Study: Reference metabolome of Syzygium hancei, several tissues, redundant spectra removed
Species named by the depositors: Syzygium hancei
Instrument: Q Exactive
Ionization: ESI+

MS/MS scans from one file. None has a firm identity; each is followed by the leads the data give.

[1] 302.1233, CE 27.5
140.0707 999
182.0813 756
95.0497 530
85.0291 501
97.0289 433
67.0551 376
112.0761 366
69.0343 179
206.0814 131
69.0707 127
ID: C13H20NO7+; most likely C13H19NO7 as [M+H]+. No structure assigned. Confidence 0.85.
Peaks:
67.0551 C5H7+
69.0343 C4H5O+
69.0707 C5H9+
85.0291 C4H5O2+
95.0497 C6H7O+
97.0289 C5H5O2+
112.0761 C6H10NO+ (loss of C7H10O6)
140.0707 C7H10NO2+ (loss of C6H10O5)
182.0813 C9H12NO3+ (loss of C4H8O4)
206.0814 C11H12NO3+ (loss of C2H8O4)
Chance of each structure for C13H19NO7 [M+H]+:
0.39 CCC1=C(C)C(=O)N(C2OC(CO)C(O)C(O)C2O)C1=O
0.61 none of these

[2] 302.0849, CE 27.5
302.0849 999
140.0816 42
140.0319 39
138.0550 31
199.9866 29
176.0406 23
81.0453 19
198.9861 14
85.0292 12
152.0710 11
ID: Neutral losses: C6H10O5 to 140.0319. Fragments with one fitting formula: 152.0710 C8H10NO2+, 140.0816 C6H10N3O+, 138.0550 C7H8NO2+, 81.0453 C4H5N2+. No formula scored well. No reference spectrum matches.

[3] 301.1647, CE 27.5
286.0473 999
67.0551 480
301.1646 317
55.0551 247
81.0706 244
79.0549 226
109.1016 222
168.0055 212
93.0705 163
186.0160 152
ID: Tentative composition C15H25O6+. Confidence 0.81.
Peaks:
55.0551 C4H7+
67.0551 C5H7+
79.0549 C6H7+
81.0706 C6H9+
93.0705 C7H9+
109.1016 C8H13+ (loss of C7H12O6)
301.1646 C15H25O6+ precursor

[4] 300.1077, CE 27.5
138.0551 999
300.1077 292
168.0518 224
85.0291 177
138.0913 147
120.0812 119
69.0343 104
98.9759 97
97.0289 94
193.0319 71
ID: C13H18NO7+; most likely C13H17NO7 as [M+H]+. No structure assigned. Confidence 0.84.
Peaks:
69.0343 C4H5O+
85.0291 C4H5O2+
97.0289 C5H5O2+
120.0812 C8H10N+ (loss of C5H8O7)
138.0551 C7H8NO2+ (loss of C6H10O5)
138.0913 C8H12NO+ (loss of C5H6O6)
300.1077 C13H18NO7+ precursor
Chance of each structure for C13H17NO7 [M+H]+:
0.14 anthraniloyl-O-glucose, Nc1ccccc1C(=O)OC1OC(CO)C(O)C(O)C1O
0.10 NC(=O)c1ccc(OC2OC(CO)C(O)C(O)C2O)cc1
0.09 OCC1OC(Oc2ccc(C=NO)cc2)C(O)C(O)C1O
0.67 none of these

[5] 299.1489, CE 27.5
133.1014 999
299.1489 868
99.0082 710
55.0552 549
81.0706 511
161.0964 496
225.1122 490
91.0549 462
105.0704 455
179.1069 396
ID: C15H23O6+; most likely C15H22O6 as [M+H]+. No structure assigned. Confidence 0.80.
Peaks:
55.0552 C4H7+
81.0706 C6H9+
91.0549 C7H7+
99.0082 C4H3O3+
105.0704 C8H9+ (loss of C7H14O6)
133.1014 C10H13+ (loss of C5H10O6)
161.0964 C11H13O+ (loss of C4H10O5)
179.1069 C11H15O2+ (loss of C4H8O4)
225.1122 C12H17O4+ (loss of C3H6O2)
299.1489 C15H23O6+ precursor

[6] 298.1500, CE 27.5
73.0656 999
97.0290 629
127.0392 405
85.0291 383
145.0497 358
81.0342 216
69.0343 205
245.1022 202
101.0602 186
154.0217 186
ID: Fragments with one fitting formula: 101.0602 C5H9O2+, 97.0290 C5H5O2+. No formula scored well. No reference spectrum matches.

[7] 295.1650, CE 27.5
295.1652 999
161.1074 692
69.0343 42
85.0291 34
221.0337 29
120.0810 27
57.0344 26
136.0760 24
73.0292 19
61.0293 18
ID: C15H23N2O4+; most likely C15H22N2O4 as [M+H]+. No structure assigned. Likely class: Benzimidazoles. Confidence 0.77.
Peaks:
69.0343 C4H5O+
85.0291 C4H5O2+
161.1074 C10H13N2+ (loss of C5H10O4)
295.1652 C15H23N2O4+ precursor
Chance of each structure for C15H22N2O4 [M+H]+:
0.15 Cc1cc2nc(C)n(CC(O)C(O)C(O)CO)c2cc1C (in silico)
0.85 none of these

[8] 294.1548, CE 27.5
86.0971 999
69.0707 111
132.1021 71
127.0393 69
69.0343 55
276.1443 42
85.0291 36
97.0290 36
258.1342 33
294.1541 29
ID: Tentatively CC(C)CC(N)C(=O)OCC(O)C(O)C(O)C(O)C=O or a related isomer (C12H23NO7, [M+H]+). Confidence 0.54.
Peaks:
69.0343 C4H5O+
69.0707 C5H9+
86.0971 C5H12N+
127.0393 C6H7O3+ (loss of C6H17NO4)
132.1021 C6H14NO2+ (loss of C6H10O5)
276.1443 C12H22NO6+ (loss of H2O)
294.1541 C12H24NO7+ precursor
Chance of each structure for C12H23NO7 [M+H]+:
0.54 CC(C)CC(N)C(=O)OCC(O)C(O)C(O)C(O)C=O
0.05 CC(C)CC(N)C(=O)OCC1OC(O)C(O)C(O)C1O
0.04 CC(C)CC(N)C(=O)OC1C(O)OC(CO)C(O)C1O
0.03 CCC(C)C(N)C(=O)OCC(O)C(O)C(O)C(O)C=O
0.03 CC(C)CC(N)C(=O)OC(C=O)C(O)C(O)C(O)CO
0.31 none of these

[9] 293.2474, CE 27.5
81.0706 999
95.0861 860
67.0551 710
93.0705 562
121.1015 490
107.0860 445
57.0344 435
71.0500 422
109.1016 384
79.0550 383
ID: Tentatively the lipid FA 18:3 methyl ester (C19H32O2, [M+H]+). Confidence 0.55.
Peaks:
57.0344 C3H5O+
67.0551 C5H7+
71.0500 C4H7O+
79.0550 C6H7+
81.0706 C6H9+
93.0705 C7H9+
95.0861 C7H11+ (loss of C12H22O2)
107.0860 C8H11+ (loss of C11H22O2)
109.1016 C8H13+ (loss of C11H20O2)
121.1015 C9H13+ (loss of C10H20O2)

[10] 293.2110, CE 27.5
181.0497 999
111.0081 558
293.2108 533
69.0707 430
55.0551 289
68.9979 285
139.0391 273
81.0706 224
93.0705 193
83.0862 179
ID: Ion formula C18H29O3+; adduct and structure open. Confidence 1.00.
Peaks:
55.0551 C4H7+
68.9979 C3HO2+
69.0707 C5H9+
81.0706 C6H9+
83.0862 C6H11+
93.0705 C7H9+
111.0081 C5H3O3+ (loss of C13H26)
139.0391 C7H7O3+ (loss of C11H22)
293.2108 C18H29O3+ precursor
Chance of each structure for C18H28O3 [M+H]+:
0.29 4-hydroxy-6-[(E)-tridec-6-enyl]pyran-2-one, CCCCCCC=CCCCCCc1cc(O)cc(=O)o1
0.71 none of these

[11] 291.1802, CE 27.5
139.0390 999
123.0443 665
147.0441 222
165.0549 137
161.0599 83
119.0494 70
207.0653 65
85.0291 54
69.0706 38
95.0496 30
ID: Tentative composition C14H27O6+. The call may need more than this one scan. Confidence 0.82.
Peaks:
85.0291 C4H5O2+
119.0494 C8H7O+ (loss of C6H20O5)
123.0443 C7H7O2+ (loss of C7H20O4)
139.0390 C7H7O3+ (loss of C7H20O3)
147.0441 C9H7O2+ (loss of C5H20O4)
Chance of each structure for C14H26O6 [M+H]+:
0.06 bis(2-hydroxybutyl) hexanedioate, CCC(O)COC(=O)CCCCC(=O)OCC(O)CC
0.06 bis(3-hydroxybutyl) hexanedioate, CC(O)CCOC(=O)CCCCC(=O)OCCC(C)O
0.88 none of these

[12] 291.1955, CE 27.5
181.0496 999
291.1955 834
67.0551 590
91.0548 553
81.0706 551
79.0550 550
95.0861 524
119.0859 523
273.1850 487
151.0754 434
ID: Ion formula C18H27O3+; adduct and structure open. Confidence 1.00.
Peaks:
67.0551 C5H7+
79.0550 C6H7+
81.0706 C6H9+
91.0548 C7H7+
95.0861 C7H11+ (loss of C11H16O3)
119.0859 C9H11+ (loss of C9H16O3)
151.0754 C9H11O2+ (loss of C9H16O)
273.1850 C18H25O2+ (loss of H2O)
291.1955 C18H27O3+ precursor

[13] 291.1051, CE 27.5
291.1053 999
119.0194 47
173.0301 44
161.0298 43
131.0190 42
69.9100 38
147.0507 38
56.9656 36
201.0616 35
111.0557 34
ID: Fragments with one fitting formula: 111.0557 C5H7N2O+. No formula scored well. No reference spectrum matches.

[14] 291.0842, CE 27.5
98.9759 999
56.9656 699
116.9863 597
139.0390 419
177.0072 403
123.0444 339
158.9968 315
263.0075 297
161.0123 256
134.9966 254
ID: Likely calcium adduct ion: CaC7H20N2O6Na+. Confidence 0.53.

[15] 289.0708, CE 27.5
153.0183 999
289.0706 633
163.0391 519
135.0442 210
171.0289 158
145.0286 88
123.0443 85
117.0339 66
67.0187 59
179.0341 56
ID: Likely Eriodictyol, O=C1CC(c2ccc(O)c(O)c2)Oc2cc(O)cc(O)c21 or a close isomer (C15H12O6, [M+H]+). Confidence 0.86.
Peaks:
67.0187 C4H3O+
117.0339 C8H5O+ (loss of C7H8O5)
123.0443 C7H7O2+ (loss of C8H6O4)
135.0442 C8H7O2+ (loss of C7H6O4)
145.0286 C9H5O2+ (loss of C6H8O4)
153.0183 C7H5O4+ (loss of C8H8O2)
163.0391 C9H7O3+ (loss of C6H6O3)
171.0289 C7H7O5+ (loss of C8H6O)
179.0341 C9H7O4+ (loss of C6H6O2)
289.0706 C15H13O6+ precursor
Chance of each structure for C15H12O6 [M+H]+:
0.46 Eriodictyol, O=C1CC(c2ccc(O)c(O)c2)Oc2cc(O)cc(O)c21
0.22 2',3,4,4',6'-pentahydroxychalcone, O=C(C=Cc1ccc(O)c(O)c1)c1c(O)cc(O)cc1O
0.32 none of these
